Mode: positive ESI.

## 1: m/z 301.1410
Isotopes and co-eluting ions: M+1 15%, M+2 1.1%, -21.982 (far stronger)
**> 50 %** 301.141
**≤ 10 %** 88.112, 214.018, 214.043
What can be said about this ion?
Composition C16H22NaO4+; not identified further. Another ion of the same compound would help confirm this. Elutes at 12.6 min. Collision energy 30.

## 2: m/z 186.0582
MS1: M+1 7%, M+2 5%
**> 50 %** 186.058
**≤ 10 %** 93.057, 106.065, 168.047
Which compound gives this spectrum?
Best ion formula, uncertain: C8H12NO2S+. The call may need more than this one scan. Elutes at 12.6 min. Collision energy 30.
Fragment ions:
  186.058: precursor
  168.047: C8H10NOS+ (loss of H2O)
  106.065: C7H8N+ (loss of CH4O2S)
  93.057: C6H7N+•

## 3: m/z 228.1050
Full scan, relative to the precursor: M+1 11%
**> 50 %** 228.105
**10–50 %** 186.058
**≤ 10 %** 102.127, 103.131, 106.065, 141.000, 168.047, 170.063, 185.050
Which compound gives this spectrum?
Losses from the precursor: C3H6 to 186.058. Formula candidates: C11H18NO2S+ (83% of fragment height). The first would be C11H17NO2S as [M+H]+. Under C11H18NO2S+: assigned ions: 186.058 C8H12NO2S+, 170.063 C8H12NOS+, 168.047 C8H10NOS+, 141.000 C6H5O2S+, 106.065 C7H8N+. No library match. Elutes at 12.6 min. Collision energy 30.

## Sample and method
Sample origin: Homo sapiens
Acquired on: Thermo Q Exactive HF hybrid Orbitrap
Run details: material: iPSC-derived cardiomyocytes; time: 12 days; genotype: HADHA mutant; mass range: lowmz; method: reversed phase C18, positive mode; treatment: fatty acid supplementation
Dataset: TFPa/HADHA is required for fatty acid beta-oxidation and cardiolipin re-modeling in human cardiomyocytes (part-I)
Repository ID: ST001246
